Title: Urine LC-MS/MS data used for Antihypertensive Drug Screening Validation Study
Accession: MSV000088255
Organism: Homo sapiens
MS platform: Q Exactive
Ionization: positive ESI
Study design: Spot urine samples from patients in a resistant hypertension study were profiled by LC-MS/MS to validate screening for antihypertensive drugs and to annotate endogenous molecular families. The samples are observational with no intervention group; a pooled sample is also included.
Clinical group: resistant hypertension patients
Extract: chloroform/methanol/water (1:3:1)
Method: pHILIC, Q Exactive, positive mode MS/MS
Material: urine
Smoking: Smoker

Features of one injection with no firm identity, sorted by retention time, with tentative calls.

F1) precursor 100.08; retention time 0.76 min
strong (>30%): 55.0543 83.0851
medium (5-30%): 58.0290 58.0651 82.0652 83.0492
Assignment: No formula scored well. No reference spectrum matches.

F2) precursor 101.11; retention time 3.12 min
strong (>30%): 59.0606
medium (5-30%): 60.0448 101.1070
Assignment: No formula scored well. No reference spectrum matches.

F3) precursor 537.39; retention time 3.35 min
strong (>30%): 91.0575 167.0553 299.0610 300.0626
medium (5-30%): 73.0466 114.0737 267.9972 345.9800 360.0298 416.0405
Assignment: Reads as siloxane background ion. Estimated probability 0.95.

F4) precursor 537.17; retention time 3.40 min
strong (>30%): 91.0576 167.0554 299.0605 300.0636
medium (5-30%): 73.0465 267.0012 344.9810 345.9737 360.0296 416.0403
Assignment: Reads as siloxane background ion. Estimated probability 0.95.

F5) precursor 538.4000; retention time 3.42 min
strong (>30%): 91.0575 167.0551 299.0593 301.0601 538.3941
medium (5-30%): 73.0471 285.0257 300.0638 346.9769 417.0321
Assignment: No formula scored well. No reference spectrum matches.

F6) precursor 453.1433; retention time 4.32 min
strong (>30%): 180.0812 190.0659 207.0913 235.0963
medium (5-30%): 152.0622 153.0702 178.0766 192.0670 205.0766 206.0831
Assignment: By mass alone: 153.0702 C12H9+. No formula scored well. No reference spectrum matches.

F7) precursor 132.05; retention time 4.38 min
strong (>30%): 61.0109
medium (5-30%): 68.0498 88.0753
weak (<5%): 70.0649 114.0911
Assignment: By mass alone: 68.0498 C4H6N+. No formula scored well. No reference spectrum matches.

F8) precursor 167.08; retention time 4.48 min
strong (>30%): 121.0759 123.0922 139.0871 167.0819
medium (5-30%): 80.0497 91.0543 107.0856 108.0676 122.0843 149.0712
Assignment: By mass alone: 139.0871 C7H11N2O+, 123.0922 C7H11N2+, 121.0759 C7H9N2+, 91.0543 C7H7+, 80.0497 C5H6N+. No formula scored well. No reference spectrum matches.
